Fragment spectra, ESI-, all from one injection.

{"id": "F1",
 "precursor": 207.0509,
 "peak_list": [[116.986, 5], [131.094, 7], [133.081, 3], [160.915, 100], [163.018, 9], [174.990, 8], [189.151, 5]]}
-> Best ion formula, uncertain: C7H11O7-. This ion alone may not settle the call. Some main peaks are unassigned, so the spectrum may be mixed. Retention 1129 s. Energy setting: 35.

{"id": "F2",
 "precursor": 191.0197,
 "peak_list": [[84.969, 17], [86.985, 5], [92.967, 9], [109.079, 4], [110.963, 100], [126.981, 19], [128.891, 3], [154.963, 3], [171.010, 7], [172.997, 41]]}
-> Likely inorganic or metal-containing ion. Confidence 0.80. The spectrum may be mixed. Retention 1074 s. Energy setting: 35.

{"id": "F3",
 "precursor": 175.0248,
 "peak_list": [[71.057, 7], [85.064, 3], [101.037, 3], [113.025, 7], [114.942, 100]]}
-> Best ion formula, uncertain: C6H7O6-. Some main peaks are unassigned, so the spectrum may be mixed. Retention 1128 s. Energy setting: 35.

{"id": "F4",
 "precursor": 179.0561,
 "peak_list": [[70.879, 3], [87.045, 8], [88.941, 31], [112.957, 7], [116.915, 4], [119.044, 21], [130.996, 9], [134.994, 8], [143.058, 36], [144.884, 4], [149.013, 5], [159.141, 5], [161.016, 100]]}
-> Best ion formula, uncertain: C6H11O6-. Some main peaks are unassigned, so the spectrum may be mixed. Retention 1092 s. Energy setting: 35.

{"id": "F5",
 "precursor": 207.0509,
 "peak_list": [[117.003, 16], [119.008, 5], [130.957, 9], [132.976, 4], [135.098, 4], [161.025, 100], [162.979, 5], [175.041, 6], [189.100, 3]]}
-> Best ion formula, uncertain: C7H11O7-. This scan alone may not settle the call. Some main peaks are unassigned, so the spectrum may be mixed. Retention 1094 s. Energy setting: 35.

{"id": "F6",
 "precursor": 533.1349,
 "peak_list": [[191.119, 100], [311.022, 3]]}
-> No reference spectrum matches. Candidate ion formulas, none certain: C31H21N2O7- 0.30. The spectrum may be mixed. Retention 1071 s. Energy setting: 35.

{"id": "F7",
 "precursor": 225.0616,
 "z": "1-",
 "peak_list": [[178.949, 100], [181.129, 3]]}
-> Best ion formula, uncertain: C7H13O8-. This scan alone may not settle the call. Some main peaks are unassigned, so the spectrum may be mixed. Retention 1081 s. Energy setting: 35.

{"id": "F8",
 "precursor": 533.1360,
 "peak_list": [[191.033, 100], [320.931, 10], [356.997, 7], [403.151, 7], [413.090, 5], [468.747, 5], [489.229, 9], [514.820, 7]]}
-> Best ion formula, uncertain: C18H29O18-. This scan alone may not settle the call. Some main peaks are unassigned, so the spectrum may be mixed. Retention 1118 s. Energy setting: 35.

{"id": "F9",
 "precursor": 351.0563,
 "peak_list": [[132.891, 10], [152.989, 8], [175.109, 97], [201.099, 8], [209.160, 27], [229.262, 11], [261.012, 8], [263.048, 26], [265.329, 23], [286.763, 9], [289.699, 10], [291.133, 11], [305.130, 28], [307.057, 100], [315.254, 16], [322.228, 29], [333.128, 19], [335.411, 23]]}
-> Best ion formula, uncertain: C12H15O12-. This ion alone may not settle the call. Some main peaks are unassigned, so the spectrum may be mixed. Retention 1099 s. Energy setting: 35.

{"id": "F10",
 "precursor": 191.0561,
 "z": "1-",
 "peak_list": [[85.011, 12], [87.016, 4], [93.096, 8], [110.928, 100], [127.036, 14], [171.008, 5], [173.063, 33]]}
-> Best ion formula, uncertain: C7H11O6-. Some main peaks are unassigned, so the spectrum may be mixed. The spectrum may be mixed. Retention 1108 s. Energy setting: 35.

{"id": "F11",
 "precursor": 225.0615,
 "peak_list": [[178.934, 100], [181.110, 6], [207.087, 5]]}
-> Best ion formula, uncertain: C7H13O8-. Some main peaks are unassigned, so the spectrum may be mixed. Retention 1120 s. Energy setting: 35.

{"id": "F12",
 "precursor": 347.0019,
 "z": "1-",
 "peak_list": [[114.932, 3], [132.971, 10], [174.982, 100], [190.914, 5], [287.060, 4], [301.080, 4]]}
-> Likely inorganic or metal-containing ion. This scan alone may not settle the call. Confidence 0.78. Retention 1129 s. Energy setting: 35.

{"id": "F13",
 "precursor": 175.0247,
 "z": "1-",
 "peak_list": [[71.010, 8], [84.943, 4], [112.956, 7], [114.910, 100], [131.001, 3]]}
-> Composition C6H7O6-; not identified further. This scan alone may not settle the call. Some main peaks are unassigned, so the spectrum may be mixed. Retention 1096 s. Energy setting: 35.

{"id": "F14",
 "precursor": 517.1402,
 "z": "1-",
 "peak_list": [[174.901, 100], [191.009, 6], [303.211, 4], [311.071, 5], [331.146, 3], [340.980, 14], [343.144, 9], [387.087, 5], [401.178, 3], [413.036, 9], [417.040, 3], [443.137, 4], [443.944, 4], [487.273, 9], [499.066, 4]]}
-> Best ion formula, uncertain: C18H29O17-. This scan alone may not settle the call. Some main peaks are unassigned, so the spectrum may be mixed. Retention 1123 s. Energy setting: 35.

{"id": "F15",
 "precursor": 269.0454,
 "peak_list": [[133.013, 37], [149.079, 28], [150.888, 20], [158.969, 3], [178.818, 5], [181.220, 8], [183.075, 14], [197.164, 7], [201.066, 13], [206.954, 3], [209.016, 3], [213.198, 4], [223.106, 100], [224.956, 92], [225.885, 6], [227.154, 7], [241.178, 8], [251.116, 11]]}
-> Composition C15H9O5-; not identified further. This scan alone may not settle the call. Some main peaks are unassigned, so the spectrum may be mixed. Retention 1114 s. Energy setting: 35.

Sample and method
Listed for the study as a whole: Petroselinum crispum, blank sample
MS platform: LTQ-FT (Thermo Fisher Scientific)
Sample metadata: organism: Petroselinum crispum; cultivar: Paramount; treatment: greenhouse grown, 15N labeled
Title: LC-MS analysis of parsley
